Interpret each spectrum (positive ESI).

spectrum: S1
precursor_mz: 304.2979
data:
- [212.2360, 100, "C14H30N+ (C7H8 lost)"]
- [91.0530, 100, "C7H7+"]
- [304.2975, 57, "precursor"]
- [213.2384, 22]
- [254.2876, 10]
- [109.1000, 7, "C8H13+"]
- [123.0829, 7]
- [270.9619, 6]
- [180.0988, 6]
- [240.2666, 6, "C16H34N+ (C5H4 lost)"]
- [95.0842, 6, "C7H11+"]
- [169.0652, 6]
- [230.8519, 6]
- [212.0272, 6]
Interpretation: [M]+ of C21H38N; a weak lead is Benzododecinium, CCCCCCCCCCCC[N+](C)(C)Cc1ccccc1 or something close to it. Class: Benzene and substituted derivatives. A better scan would help confirm this. (p = 0.54). tR 212 s.
Possible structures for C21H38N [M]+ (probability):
Benzododecinium, CCCCCCCCCCCC[N+](C)(C)Cc1ccccc1, p=0.54
other, p=0.46

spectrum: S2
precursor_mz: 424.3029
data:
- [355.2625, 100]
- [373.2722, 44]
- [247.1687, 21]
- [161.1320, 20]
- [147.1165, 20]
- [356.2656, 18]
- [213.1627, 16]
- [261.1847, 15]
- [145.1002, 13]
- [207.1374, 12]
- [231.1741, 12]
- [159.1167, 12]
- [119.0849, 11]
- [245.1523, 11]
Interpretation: Ion formula probably C24H42NO5+. tR 157 s.

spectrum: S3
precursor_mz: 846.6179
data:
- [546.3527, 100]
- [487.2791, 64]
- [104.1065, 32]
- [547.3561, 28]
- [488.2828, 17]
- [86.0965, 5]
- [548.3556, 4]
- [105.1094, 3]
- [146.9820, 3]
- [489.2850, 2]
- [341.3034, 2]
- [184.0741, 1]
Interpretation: Low-mass fragments fit 104.1065 C5H14NO+, 86.0965 C5H12N+. Often a marker: 104.1065 (choline); isomers are possible. tR 265 s.

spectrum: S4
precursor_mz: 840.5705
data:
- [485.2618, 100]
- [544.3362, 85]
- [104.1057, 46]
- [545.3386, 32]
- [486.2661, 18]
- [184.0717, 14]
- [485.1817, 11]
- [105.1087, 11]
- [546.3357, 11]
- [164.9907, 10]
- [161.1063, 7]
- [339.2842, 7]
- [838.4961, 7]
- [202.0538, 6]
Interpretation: Low-mass fragments fit 161.1063 C10H13N2+, 104.1057 C5H14NO+. Often a marker: 104.1057 (choline); isomers are possible. tR 230 s.

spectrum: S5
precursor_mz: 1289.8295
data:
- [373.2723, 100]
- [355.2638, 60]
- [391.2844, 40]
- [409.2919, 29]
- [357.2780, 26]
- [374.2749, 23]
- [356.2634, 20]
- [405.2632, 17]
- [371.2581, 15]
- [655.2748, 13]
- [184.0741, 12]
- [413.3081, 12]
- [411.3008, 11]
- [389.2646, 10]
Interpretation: Not annotated. tR 155 s.

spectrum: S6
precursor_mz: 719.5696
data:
- [184.0729, 100, "C5H15NO4P+"]
- [119.0851, 42, "C9H11+"]
- [303.1778, 12]
- [129.0551, 11]
- [120.0882, 9]
- [237.0969, 9]
- [351.1331, 8]
- [157.1021, 8]
- [111.0434, 7, "C6H7O2+"]
- [199.1086, 7, "C7H20O4P+"]
- [700.3846, 7]
- [699.3861, 6]
- [185.0770, 6]
- [263.1015, 5]
Interpretation: Ion formula probably C39H80N2O7P+. (p = 0.61). tR 408 s.

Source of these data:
Source: Mus musculus
MS platform: impact
Study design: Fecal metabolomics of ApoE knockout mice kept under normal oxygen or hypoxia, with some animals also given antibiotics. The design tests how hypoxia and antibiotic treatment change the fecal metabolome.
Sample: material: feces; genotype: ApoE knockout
Dataset: ApoE-Knockout Mice Hypoxia Antibiotics
